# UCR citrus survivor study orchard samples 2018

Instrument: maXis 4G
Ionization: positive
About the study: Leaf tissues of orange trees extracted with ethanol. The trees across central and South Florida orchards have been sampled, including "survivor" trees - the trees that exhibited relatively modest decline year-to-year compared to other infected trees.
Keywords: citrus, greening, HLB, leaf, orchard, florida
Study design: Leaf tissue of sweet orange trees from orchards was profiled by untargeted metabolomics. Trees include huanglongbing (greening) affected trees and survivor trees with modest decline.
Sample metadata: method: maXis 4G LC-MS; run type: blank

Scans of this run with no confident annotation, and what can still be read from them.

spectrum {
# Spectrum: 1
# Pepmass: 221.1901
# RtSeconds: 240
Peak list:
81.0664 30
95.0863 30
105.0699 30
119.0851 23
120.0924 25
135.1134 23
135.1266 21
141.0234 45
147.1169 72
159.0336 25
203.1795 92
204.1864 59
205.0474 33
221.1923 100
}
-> Mass differences fit H2O to 203.1795. Candidate ion formulas, none certain: C15H25O+, score 0.87. Under C15H25O+: main product ions: 203.1795 C15H23+, 147.1169 C11H15+, 119.0851 C9H11+, 105.0699 C8H9+, 95.0863 C7H11+. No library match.

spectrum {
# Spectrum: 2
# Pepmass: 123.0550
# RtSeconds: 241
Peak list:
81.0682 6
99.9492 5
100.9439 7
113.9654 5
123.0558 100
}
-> Ion formula probably C6H7N2O+. A better scan would help confirm this.

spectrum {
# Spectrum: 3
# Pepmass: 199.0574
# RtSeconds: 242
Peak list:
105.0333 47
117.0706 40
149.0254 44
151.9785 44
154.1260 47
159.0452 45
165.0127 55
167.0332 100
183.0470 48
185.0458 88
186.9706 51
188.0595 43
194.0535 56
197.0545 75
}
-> Formula: undetermined. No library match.

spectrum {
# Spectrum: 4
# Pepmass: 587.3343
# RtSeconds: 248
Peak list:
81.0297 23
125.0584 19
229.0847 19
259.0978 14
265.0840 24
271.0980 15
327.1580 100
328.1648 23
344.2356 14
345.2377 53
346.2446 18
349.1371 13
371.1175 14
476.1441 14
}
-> Ion formula probably C35H48NaO6+. A better scan would help confirm this.

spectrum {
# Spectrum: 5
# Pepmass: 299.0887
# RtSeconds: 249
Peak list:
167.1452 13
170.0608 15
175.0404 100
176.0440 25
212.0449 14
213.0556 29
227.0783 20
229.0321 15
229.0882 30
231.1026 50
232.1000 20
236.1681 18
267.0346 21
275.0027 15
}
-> Ion formula probably C15H16NaO5+. A better scan would help confirm this.

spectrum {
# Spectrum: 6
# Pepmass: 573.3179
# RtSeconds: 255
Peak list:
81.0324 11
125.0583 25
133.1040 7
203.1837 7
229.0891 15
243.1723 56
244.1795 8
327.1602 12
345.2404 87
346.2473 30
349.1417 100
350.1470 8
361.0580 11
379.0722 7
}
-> Ion formula probably C34H46NaO6+. Confidence 0.57.
Annotated peaks: 243.1723 C15H24NaO+; 327.1602 C20H23O4+

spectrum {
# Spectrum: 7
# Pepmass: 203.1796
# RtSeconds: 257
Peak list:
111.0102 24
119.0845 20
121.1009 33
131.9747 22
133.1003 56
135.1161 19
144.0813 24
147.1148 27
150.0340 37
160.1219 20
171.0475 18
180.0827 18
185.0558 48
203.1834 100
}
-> Mass differences fit C5H8 to 135.1161. Low-mass fragments fit 135.1161 C10H15+, 133.1003 C10H13+, 121.1009 C9H13+. Formula: undetermined. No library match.

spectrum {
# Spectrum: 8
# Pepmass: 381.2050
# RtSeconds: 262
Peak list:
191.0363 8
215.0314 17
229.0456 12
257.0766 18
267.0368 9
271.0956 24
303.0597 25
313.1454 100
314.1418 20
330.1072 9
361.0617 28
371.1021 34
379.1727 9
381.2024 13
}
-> Ion formula probably C24H29O4+. A better scan would help confirm this.

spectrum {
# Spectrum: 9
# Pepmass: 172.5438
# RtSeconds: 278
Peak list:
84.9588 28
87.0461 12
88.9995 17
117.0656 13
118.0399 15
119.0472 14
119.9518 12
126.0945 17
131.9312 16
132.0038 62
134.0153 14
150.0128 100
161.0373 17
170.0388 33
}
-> Formula: undetermined. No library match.

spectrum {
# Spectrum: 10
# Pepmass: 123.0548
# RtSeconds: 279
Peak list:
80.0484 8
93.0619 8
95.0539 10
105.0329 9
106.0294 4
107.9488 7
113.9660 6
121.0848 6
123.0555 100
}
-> Ion formula probably C6H7N2O+. A better scan would help confirm this.

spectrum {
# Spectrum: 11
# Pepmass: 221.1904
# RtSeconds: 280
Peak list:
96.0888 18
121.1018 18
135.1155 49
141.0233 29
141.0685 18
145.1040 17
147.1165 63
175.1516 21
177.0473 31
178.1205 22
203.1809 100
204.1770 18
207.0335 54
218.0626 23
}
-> Low-mass fragments fit 147.1165 C11H15+, 121.1018 C9H13+. Formula: undetermined. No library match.

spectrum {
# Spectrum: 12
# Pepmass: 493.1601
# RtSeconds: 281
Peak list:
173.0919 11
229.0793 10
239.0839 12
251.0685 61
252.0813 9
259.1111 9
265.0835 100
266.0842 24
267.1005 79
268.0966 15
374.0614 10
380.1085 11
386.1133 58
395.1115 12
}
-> Ion formula probably C29H26NaO6+. A better scan would help confirm this. Confidence 0.71.
Annotated peaks: 251.0685 C14H12NaO3+; 259.1111 C19H15O+; 265.0835 C15H14NaO3+; 267.1005 C17H15O3+

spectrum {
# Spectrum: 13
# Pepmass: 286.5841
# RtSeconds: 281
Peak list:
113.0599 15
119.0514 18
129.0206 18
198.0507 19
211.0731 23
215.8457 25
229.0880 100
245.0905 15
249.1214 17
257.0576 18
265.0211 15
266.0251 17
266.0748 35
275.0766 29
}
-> Formula: undetermined. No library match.

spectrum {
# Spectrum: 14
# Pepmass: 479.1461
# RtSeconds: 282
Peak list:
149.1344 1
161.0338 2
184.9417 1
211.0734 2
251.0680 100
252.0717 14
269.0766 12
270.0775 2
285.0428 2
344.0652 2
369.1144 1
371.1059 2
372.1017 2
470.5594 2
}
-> Ion formula probably C28H24NaO6+. A better scan would help confirm this. Confidence 0.90.
Annotated peaks: 251.0680 C14H12NaO3+

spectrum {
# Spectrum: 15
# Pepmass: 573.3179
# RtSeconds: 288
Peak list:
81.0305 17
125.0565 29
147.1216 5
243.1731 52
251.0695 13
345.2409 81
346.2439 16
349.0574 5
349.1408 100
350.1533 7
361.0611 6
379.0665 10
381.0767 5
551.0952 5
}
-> Ion formula probably C34H46NaO6+. Confidence 0.57.
Annotated peaks: 81.0305 C3H6NaO+; 125.0565 C5H10NaO2+; 251.0695 C16H11O3+; 349.1408 C20H22NaO4+

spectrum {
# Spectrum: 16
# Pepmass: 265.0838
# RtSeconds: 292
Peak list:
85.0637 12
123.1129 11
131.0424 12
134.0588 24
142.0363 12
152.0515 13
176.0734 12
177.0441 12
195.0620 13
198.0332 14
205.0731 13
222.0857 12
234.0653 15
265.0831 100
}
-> Ion formula C15H14NaO3+; adduct and structure open. Another ion of the same compound would help confirm this.

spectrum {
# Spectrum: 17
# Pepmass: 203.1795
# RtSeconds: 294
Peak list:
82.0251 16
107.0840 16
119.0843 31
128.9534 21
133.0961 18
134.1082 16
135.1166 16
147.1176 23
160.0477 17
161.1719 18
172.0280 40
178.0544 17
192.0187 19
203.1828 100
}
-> Mass differences fit C4H8 to 147.1176, C5H8 to 135.1166. Low-mass fragments fit 147.1176 C11H15+, 135.1166 C10H15+. Formula: undetermined. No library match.

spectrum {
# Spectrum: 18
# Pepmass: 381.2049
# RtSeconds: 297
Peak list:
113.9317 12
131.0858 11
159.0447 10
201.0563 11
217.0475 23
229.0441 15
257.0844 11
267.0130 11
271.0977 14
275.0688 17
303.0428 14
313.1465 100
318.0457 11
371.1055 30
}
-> Ion formula probably C24H29O4+. A better scan would help confirm this.

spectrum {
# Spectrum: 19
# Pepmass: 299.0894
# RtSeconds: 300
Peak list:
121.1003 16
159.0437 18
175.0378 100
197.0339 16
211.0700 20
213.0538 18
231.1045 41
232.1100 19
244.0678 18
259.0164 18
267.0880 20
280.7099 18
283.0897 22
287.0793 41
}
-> Ion formula probably C15H16NaO5+. A better scan would help confirm this. Much of the strong signal is not assigned to this ion.

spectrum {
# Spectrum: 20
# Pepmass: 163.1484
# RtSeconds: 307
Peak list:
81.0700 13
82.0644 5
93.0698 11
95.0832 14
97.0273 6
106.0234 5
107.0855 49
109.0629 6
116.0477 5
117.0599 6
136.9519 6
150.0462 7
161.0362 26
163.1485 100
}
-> Ion formula probably C12H19+.

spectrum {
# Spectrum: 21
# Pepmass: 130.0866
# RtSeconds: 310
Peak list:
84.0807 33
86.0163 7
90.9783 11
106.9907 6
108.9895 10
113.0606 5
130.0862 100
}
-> Likely formula C6H11NO2 ([M+H]+, ion C6H12NO2+).

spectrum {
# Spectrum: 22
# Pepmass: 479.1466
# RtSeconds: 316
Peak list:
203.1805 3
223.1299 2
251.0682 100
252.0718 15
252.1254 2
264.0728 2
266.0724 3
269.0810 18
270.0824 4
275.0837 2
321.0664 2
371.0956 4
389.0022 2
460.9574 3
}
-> Ion formula C28H24NaO6+; adduct and structure open. A better scan would help confirm this. Confidence 0.97.
Annotated peaks: 251.0682 C14H12NaO3+; 269.0810 C16H13O4+

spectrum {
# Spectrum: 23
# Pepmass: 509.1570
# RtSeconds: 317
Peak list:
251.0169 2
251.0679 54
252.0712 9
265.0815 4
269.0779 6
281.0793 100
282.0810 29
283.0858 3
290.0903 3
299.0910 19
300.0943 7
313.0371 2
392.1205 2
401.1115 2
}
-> Likely formula C29H26O7 ([M+Na]+, ion C29H26NaO7+). A better scan would help confirm this. Confidence 0.84.
Annotated peaks: 251.0679 C14H12NaO3+; 269.0779 C14H14NaO4+; 299.0910 C17H15O5+

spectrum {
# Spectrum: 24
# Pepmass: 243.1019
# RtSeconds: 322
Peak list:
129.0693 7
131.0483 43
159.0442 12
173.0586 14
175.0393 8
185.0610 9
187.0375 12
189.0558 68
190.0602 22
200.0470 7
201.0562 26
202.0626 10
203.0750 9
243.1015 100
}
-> Ion formula C15H15O3+; adduct and structure open. A better scan would help confirm this.

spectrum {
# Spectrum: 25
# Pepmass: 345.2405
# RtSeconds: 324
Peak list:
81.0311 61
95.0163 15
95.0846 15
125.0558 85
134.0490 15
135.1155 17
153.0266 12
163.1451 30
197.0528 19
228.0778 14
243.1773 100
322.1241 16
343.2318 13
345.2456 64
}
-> Low-mass fragments fit 95.0846 C7H11+. Formula: undetermined. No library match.

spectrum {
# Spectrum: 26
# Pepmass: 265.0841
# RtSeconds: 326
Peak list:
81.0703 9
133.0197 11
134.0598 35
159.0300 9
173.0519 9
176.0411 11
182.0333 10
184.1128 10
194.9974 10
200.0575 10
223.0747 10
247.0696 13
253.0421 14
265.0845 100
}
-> Ion formula C15H14NaO3+; adduct and structure open. Another ion of the same compound would help confirm this.

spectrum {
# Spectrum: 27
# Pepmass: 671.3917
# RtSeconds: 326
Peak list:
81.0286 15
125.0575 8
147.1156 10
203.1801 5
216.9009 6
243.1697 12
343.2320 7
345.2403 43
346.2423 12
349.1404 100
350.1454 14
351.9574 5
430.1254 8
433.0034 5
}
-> [M+H]+ of C38H50N6O5; a weak lead is COc1ccc(C23CCC(CN(C(=O)C4CCC(OC(=O)N5CC(O)C5)CC4)c4nccc(-c5cnn(C(C)C)c5)n4)(CC2)CC3)cc1C or something close to it. A better scan would help confirm this. Confidence 0.51.
Annotated peaks: 203.1801 C15H23+; 243.1697 C12H23N2O3+; 343.2320 C16H31N4O4+; 349.1404 C18H17N6O2+

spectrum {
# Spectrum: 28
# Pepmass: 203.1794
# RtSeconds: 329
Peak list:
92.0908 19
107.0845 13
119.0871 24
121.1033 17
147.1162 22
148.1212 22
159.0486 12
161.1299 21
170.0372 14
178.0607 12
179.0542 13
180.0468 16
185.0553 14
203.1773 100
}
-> Mass differences fit C4H8 to 147.1162. Low-mass fragments fit 147.1162 C11H15+. Formula: undetermined. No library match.

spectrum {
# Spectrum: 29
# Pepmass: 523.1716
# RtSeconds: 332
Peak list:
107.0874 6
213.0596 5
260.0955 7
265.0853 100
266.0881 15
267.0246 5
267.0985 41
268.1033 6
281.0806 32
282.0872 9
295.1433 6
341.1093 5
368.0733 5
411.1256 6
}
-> Ion formula probably C30H28NaO7+. A better scan would help confirm this. Confidence 0.67.
Annotated peaks: 265.0853 C17H13O3+; 267.0985 C15H16NaO3+; 281.0806 C17H13O4+
